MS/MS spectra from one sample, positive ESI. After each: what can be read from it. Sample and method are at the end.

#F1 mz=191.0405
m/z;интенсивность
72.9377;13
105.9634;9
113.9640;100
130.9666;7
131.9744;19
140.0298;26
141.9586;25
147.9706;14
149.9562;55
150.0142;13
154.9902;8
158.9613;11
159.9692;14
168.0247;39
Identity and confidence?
Reads as inorganic or metal-containing ion. (p = 0.80). RT 23.7 min.

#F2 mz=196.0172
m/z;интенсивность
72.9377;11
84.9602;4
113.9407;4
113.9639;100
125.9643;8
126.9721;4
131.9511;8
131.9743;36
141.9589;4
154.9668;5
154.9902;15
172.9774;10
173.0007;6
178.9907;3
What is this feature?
Reads as inorganic or metal-containing ion. (p = 0.80). RT 23.7 min.

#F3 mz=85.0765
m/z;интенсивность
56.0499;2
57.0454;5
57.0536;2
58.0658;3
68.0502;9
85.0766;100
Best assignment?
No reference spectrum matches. No confident formula. Neutral losses: NH3 to 68.0502, HCN to 58.0658, C2H4 to 57.0454. By mass alone: 68.0502 C4H6N+, 58.0658 C3H8N+, 57.0454 C2H5N2+, 56.0499 C3H6N+. RT 23.7 min.

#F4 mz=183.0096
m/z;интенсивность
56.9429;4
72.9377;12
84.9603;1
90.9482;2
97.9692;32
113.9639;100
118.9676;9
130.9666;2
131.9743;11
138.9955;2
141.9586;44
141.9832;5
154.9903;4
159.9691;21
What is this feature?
Reads as inorganic or metal-containing ion. (p = 0.80). RT 23.7 min.

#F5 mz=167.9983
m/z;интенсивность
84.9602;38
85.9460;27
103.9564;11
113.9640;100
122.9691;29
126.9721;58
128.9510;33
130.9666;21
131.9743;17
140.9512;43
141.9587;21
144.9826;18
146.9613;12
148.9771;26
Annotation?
Reads as inorganic or metal-containing ion. (p = 0.80). RT 23.7 min.

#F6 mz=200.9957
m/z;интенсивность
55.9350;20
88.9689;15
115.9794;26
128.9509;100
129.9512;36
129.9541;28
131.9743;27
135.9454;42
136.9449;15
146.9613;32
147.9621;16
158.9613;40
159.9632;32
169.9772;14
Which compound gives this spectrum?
Reads as inorganic or metal-containing ion. (p = 0.80). RT 23.8 min.

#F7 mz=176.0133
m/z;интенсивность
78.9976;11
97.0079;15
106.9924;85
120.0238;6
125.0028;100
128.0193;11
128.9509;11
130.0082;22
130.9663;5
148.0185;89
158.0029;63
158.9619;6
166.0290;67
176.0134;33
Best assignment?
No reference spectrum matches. No confident formula. Neutral losses: H2O to 158.0029, CO to 148.0185, CH2O2 to 130.0082. RT 23.8 min.

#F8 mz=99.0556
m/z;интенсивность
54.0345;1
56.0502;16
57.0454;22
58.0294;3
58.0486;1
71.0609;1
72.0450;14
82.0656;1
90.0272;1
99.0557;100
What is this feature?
Assigned ions: 72.0450 C3H6NO+, 58.0294 C2H4NO+, 57.0454 C2H5N2+, 56.0502 C3H6N+. Tentative composition C4H7N2O+. (p = 0.80). RT 23.8 min.

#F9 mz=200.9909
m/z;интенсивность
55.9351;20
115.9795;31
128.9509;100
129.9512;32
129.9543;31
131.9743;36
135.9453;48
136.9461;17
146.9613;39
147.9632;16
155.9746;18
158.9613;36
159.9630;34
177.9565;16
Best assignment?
Reads as inorganic or metal-containing ion. (p = 0.80). RT 23.8 min.

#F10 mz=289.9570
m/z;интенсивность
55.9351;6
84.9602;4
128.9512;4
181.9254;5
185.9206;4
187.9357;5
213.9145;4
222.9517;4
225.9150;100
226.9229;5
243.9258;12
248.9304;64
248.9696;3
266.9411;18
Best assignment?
Reads as inorganic or metal-containing ion. (p = 0.80). RT 23.8 min.

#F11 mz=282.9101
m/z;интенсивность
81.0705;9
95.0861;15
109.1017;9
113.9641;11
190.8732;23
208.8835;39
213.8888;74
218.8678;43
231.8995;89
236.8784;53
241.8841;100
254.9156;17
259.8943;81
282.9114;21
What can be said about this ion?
Reads as inorganic or metal-containing ion. (p = 0.80). RT 23.8 min.

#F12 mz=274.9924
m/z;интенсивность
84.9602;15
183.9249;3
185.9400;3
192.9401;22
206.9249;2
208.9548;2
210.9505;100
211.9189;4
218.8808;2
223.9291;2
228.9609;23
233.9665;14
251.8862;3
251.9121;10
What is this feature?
Reads as inorganic or metal-containing ion. (p = 0.80). RT 23.8 min.

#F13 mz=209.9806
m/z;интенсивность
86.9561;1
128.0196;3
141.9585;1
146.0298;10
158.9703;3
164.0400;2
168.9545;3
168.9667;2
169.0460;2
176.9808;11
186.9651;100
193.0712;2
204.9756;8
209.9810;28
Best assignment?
Reads as inorganic or metal-containing ion. (p = 0.80). RT 23.8 min.

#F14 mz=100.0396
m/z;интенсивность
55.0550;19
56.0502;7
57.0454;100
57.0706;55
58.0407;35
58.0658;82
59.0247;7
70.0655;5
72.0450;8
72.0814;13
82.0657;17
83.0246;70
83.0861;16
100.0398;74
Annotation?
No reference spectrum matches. No confident formula. By mass alone: 72.0450 C3H6NO+, 56.0502 C3H6N+. RT 23.8 min.

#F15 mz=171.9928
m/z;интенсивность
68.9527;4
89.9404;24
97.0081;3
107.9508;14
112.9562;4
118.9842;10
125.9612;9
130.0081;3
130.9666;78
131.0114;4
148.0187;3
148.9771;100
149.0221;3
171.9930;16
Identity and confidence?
Reads as inorganic or metal-containing ion. (p = 0.80). RT 23.8 min.

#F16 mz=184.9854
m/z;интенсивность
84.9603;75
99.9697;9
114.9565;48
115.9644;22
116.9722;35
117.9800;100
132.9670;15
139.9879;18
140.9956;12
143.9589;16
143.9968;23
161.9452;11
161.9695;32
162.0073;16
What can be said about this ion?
Reads as inorganic or metal-containing ion. (p = 0.80). RT 23.8 min.

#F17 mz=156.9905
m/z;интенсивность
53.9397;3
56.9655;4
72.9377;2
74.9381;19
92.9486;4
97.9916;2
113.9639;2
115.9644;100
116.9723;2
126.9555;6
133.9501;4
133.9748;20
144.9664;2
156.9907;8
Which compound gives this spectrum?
Reads as inorganic or metal-containing ion. (p = 0.80). RT 23.8 min.

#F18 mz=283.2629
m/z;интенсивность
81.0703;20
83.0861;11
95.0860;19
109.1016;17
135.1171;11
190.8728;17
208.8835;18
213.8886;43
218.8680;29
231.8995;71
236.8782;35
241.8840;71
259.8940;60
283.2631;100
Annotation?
Fragments: 95.0860 C7H11+, 81.0703 C6H9+. Tentative composition C18H35O2+. Some main peaks are unassigned, so the spectrum may be mixed. RT 23.8 min.

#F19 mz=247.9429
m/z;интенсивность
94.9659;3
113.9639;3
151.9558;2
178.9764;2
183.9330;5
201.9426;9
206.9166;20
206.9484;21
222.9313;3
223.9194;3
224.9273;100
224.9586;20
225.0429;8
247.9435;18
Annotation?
Reads as inorganic or metal-containing ion. (p = 0.65). RT 23.8 min.

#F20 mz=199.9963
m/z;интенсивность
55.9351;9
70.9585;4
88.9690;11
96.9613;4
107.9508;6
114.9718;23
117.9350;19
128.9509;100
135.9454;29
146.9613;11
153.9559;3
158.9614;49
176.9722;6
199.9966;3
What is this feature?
Reads as inorganic or metal-containing ion. (p = 0.80). RT 23.8 min.

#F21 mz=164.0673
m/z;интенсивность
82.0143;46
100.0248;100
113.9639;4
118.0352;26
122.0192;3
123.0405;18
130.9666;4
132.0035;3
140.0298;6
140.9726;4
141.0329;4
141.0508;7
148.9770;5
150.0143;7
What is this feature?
Probably not a sample metabolite as such: magnesium adduct ion, MgC6H10N3O+. (p = 0.56). RT 23.8 min.

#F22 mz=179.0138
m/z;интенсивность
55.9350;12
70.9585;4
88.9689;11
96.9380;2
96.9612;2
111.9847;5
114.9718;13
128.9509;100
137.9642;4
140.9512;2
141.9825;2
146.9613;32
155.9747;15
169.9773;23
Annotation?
Reads as inorganic or metal-containing ion. (p = 0.80). RT 23.9 min.

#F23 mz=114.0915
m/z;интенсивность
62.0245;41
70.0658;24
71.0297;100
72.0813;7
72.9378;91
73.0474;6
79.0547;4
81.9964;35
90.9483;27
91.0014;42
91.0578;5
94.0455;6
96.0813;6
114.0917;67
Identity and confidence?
Tentative composition C6H12NO+. This spectrum alone may not be enough to confirm it. Some main peaks are unassigned, so the spectrum may be mixed. RT 23.9 min.

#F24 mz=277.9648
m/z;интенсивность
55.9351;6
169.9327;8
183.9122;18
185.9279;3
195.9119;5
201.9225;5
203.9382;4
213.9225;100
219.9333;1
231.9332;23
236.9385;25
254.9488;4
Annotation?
Reads as inorganic or metal-containing ion. (p = 0.80). RT 23.9 min.

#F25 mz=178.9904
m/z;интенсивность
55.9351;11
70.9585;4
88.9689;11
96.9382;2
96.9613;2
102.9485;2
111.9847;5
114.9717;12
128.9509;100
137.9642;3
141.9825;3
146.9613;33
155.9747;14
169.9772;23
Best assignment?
Reads as inorganic or metal-containing ion. (p = 0.80). RT 23.9 min.

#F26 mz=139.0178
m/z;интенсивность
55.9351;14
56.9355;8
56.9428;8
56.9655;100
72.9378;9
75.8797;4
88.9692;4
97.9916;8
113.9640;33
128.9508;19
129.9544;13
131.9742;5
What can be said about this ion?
Reads as inorganic or metal-containing ion. (p = 0.80). RT 23.9 min.

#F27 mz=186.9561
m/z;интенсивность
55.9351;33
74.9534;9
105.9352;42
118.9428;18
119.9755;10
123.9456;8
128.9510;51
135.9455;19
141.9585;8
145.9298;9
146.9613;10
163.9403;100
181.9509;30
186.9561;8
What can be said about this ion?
Reads as inorganic or metal-containing ion. (p = 0.80). RT 23.9 min.

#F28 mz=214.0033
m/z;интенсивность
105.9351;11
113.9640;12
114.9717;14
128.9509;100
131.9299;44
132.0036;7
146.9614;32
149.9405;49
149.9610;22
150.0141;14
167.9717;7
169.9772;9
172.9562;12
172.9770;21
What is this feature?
Reads as inorganic or metal-containing ion. (p = 0.80). RT 23.9 min.

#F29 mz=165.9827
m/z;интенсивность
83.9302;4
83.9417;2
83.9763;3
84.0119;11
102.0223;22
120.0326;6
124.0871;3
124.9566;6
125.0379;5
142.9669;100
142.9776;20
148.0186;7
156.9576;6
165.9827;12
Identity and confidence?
Reads as inorganic or metal-containing ion. (p = 0.80). RT 23.9 min.

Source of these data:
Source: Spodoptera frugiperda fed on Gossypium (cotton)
Instrument: Q Exactive
Preparation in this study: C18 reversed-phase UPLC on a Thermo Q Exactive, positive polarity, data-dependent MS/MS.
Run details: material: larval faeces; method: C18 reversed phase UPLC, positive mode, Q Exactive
Study: Massive Cotton pos gutcontent faeces
Repository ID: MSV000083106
